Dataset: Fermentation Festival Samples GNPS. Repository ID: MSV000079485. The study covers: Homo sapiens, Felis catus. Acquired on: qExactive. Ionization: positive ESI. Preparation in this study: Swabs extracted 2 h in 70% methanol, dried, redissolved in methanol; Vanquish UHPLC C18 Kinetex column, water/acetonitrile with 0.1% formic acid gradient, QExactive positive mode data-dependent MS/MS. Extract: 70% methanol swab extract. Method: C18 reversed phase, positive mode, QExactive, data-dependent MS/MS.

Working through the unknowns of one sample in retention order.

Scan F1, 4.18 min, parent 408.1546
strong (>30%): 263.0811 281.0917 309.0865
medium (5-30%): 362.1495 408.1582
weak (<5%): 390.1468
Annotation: No formula scored well. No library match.

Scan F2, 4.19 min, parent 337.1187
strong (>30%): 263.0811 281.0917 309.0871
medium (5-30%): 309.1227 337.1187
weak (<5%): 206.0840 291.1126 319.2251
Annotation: No formula scored well. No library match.

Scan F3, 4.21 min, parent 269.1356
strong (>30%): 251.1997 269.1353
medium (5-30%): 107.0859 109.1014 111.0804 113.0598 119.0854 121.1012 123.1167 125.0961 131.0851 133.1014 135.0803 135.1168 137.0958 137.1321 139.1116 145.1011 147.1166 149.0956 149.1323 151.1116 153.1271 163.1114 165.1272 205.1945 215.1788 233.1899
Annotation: Low-mass fragments fit 153.1271 C10H17O+, 145.1011 C11H13+, 139.1116 C9H15O+, 137.1321 C10H17+, 133.1014 C10H13+, 131.0851 C10H11+, 125.0961 C8H13O+, 123.1167 C9H15+, 119.0854 C9H11+, 113.0598 C6H9O2+, 111.0804 C7H11O+, 109.1014 C8H13+, 107.0859 C8H11+. No formula scored well. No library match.

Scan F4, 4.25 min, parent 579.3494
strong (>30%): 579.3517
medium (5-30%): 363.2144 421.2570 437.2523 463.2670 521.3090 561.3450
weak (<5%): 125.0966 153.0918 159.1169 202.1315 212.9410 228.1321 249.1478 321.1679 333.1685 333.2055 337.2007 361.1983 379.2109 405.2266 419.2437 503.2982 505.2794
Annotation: Low-mass fragments fit 159.1169 C12H15+, 125.0966 C8H13O+. No formula scored well. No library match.

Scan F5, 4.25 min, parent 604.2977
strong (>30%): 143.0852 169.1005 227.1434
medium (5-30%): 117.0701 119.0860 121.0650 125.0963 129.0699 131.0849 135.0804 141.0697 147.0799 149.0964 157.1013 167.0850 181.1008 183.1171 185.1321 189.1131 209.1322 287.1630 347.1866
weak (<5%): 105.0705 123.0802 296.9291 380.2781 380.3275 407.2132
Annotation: Low-mass fragments fit 169.1005 C13H13+, 157.1013 C12H13+, 149.0964 C10H13O+, 143.0852 C11H11+, 141.0697 C11H9+, 135.0804 C9H11O+, 131.0849 C10H11+, 129.0699 C10H9+, 125.0963 C8H13O+, 121.0650 C8H9O+, 119.0860 C9H11+, 117.0701 C9H9+. No formula scored well. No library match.

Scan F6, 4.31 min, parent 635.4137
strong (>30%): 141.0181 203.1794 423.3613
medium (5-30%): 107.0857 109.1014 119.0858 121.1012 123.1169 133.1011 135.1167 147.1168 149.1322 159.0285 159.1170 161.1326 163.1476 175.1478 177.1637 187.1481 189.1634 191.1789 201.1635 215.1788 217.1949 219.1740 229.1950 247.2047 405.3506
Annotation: Low-mass fragments fit 163.1476 C12H19+, 161.1326 C12H17+, 159.1170 C12H15+, 149.1322 C11H17+, 147.1168 C11H15+, 135.1167 C10H15+, 133.1011 C10H13+, 123.1169 C9H15+, 119.0858 C9H11+, 109.1014 C8H13+, 107.0857 C8H11+. No formula scored well. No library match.

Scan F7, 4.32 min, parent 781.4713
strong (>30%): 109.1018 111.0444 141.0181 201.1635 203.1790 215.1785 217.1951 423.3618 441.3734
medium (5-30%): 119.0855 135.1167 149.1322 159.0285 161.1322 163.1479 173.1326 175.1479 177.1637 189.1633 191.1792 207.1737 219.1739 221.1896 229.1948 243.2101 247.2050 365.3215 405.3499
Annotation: Low-mass fragments fit 173.1326 C13H17+, 163.1479 C12H19+, 161.1322 C12H17+, 149.1322 C11H17+, 135.1167 C10H15+, 119.0855 C9H11+, 111.0444 C6H7O2+, 109.1018 C8H13+. No formula scored well. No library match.

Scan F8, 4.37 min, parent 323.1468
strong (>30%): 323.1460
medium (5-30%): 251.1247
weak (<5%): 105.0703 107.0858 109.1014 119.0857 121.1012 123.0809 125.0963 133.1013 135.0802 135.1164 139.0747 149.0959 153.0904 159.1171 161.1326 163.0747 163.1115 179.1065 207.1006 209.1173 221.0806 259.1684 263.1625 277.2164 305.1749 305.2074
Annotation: Low-mass fragments fit 163.1115 C11H15O+, 161.1326 C12H17+, 159.1171 C12H15+, 149.0959 C10H13O+, 135.1164 C10H15+, 135.0802 C9H11O+, 133.1013 C10H13+, 125.0963 C8H13O+, 123.0809 C8H11O+, 119.0857 C9H11+, 109.1014 C8H13+, 107.0858 C8H11+, 105.0703 C8H9+. No formula scored well. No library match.

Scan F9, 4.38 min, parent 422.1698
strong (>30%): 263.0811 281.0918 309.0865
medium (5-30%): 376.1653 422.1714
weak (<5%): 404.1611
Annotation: No formula scored well. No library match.

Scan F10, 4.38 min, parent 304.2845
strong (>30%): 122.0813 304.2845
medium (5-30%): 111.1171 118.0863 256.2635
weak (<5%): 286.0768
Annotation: Low-mass fragments fit 122.0813 C4H12NO3+, 118.0863 C5H12NO2+. No formula scored well. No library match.

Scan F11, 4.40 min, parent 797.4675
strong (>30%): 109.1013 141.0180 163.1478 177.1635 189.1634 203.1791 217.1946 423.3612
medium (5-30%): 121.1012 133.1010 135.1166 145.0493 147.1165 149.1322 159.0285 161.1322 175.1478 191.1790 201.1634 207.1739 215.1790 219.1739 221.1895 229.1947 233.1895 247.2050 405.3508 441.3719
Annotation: Low-mass fragments fit 163.1478 C12H19+, 161.1322 C12H17+, 149.1322 C11H17+, 147.1165 C11H15+, 135.1166 C10H15+, 133.1010 C10H13+, 109.1013 C8H13+. No formula scored well. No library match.

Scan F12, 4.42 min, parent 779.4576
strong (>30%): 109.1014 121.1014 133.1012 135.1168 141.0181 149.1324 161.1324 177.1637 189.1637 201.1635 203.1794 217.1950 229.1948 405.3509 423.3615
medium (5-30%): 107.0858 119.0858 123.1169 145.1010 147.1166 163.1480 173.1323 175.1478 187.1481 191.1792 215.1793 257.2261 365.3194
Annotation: Low-mass fragments fit 173.1323 C13H17+, 163.1480 C12H19+, 161.1324 C12H17+, 149.1324 C11H17+, 147.1166 C11H15+, 145.1010 C11H13+, 135.1168 C10H15+, 133.1012 C10H13+, 123.1169 C9H15+, 119.0858 C9H11+, 109.1014 C8H13+, 107.0858 C8H11+. No formula scored well. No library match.

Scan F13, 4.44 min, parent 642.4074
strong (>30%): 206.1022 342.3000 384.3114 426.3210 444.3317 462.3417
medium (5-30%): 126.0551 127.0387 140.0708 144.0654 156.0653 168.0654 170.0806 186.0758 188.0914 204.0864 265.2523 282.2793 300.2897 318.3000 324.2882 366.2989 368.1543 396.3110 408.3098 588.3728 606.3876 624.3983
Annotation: Low-mass fragments fit 168.0654 C8H10NO3+, 156.0653 C7H10NO3+, 144.0654 C6H10NO3+, 140.0708 C7H10NO2+, 127.0387 C6H7O3+, 126.0551 C6H8NO2+. No formula scored well. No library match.

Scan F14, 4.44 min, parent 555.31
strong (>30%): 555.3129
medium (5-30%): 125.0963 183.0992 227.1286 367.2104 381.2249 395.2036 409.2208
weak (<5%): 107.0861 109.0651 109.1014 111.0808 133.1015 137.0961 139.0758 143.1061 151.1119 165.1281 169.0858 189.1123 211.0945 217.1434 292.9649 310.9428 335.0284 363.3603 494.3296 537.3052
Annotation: Low-mass fragments fit 151.1119 C10H15O+, 139.0758 C8H11O2+, 137.0961 C9H13O+, 133.1015 C10H13+, 125.0963 C8H13O+, 111.0808 C7H11O+, 109.1014 C8H13+, 109.0651 C7H9O+, 107.0861 C8H11+. No formula scored well. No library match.

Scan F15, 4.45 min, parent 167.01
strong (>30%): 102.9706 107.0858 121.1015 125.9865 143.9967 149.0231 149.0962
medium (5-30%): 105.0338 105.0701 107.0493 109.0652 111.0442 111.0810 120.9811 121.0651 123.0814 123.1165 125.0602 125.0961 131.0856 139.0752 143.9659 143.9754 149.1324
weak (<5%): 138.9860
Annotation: No formula scored well. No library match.

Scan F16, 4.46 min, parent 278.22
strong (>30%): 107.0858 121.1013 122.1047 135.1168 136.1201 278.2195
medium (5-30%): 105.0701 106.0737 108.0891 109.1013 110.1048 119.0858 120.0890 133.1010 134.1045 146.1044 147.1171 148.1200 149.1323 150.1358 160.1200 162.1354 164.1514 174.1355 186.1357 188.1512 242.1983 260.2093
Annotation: Tentative composition C18H29O2+. The selected precursor is its M+1 isotope peak.

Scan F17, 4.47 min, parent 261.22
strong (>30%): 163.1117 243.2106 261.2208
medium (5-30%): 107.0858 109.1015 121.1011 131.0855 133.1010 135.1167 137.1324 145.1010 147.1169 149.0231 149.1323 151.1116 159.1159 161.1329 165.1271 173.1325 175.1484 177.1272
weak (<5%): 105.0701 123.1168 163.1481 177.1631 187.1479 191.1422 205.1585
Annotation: Low-mass fragments fit 173.1325 C13H17+, 165.1271 C11H17O+, 163.1481 C12H19+, 163.1117 C11H15O+, 161.1329 C12H17+, 151.1116 C10H15O+, 149.1323 C11H17+, 147.1169 C11H15+, 145.1010 C11H13+, 137.1324 C10H17+, 135.1167 C10H15+, 133.1010 C10H13+, 131.0855 C10H11+, 123.1168 C9H15+, 109.1015 C8H13+, 107.0858 C8H11+, 105.0701 C8H9+. No formula scored well. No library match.

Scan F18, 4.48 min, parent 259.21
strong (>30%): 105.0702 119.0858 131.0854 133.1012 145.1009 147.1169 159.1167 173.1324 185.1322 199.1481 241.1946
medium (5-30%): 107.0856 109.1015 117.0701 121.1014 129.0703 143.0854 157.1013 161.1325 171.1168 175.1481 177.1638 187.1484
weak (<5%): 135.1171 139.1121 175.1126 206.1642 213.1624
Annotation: No formula scored well. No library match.

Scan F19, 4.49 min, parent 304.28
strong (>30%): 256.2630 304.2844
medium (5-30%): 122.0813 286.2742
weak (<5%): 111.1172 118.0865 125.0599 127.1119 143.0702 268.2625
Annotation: No formula scored well. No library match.
